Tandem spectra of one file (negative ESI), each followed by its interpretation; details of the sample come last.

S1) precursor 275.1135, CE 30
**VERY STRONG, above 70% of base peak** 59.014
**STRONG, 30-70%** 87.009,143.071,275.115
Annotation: Neutral losses: C5H8O4 to 143.071. Peaks explained: 87.009 C3H3O3-, 59.014 C2H3O2-. Ion formula probably C12H19O7-. Estimated probability 0.57. The spectrum may be mixed. tR 5.0 min.

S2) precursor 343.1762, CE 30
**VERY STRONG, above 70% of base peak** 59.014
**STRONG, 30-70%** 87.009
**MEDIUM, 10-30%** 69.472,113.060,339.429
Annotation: Fragment formulas: 113.060 C6H9O2-, 87.009 C3H3O3-, 59.014 C2H3O2-. Composition C17H27O7-; not identified further. Estimated probability 0.98. The spectrum may be mixed. tR 5.0 min.

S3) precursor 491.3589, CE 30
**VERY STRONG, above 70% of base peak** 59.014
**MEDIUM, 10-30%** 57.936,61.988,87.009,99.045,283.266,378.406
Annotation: Not annotated. tR 5.0 min.

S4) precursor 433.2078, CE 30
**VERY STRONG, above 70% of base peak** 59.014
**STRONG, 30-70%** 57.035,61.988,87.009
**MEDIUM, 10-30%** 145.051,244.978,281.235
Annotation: Composition C20H33O10-; not identified further. A better scan would help confirm this. Estimated probability 0.95. The spectrum may be mixed. tR 5.0 min.

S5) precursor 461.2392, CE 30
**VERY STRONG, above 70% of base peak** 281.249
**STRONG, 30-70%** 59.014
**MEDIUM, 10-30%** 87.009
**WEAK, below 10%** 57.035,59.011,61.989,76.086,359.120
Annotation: Ion formula probably C22H37O10-. Another ion of the same compound would help confirm this. Estimated probability 0.70. The spectrum may be mixed. tR 5.0 min.

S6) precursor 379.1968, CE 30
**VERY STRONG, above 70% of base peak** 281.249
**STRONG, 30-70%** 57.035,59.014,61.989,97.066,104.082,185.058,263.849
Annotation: Ion formula probably C17H31O9-. A better scan would help confirm this. Much of the strong signal is not assigned to this ion. tR 5.0 min.

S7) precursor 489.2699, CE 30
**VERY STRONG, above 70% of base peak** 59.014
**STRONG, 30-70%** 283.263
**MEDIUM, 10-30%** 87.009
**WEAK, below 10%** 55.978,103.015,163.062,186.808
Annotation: Ion formula probably C24H41O10-. Another ion of the same compound would help confirm this. Estimated probability 0.61. The spectrum may be mixed. tR 5.0 min.

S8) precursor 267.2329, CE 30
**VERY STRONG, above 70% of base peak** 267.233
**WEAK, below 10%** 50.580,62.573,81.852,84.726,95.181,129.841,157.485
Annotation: Ion formula probably C17H31O2-. A better scan would help confirm this. tR 5.0 min.

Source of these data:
Organism or sample type: Caenorhabditis elegans
Acquired on: Thermo Orbitrap ID-X Tribrid
Sample metadata: method: negative mode lipidomics, C18; time: day 1 adult; genotype: osm-8(dr170) mutant; material: whole worms (day 1 adults); medium: NGM plates with OP50, 51 mM NaCl; chromatography: Reversed phase; Thermo Accucore Vanquish C18+ UHPLC (100 x 2.1mm, 1.5um)
Data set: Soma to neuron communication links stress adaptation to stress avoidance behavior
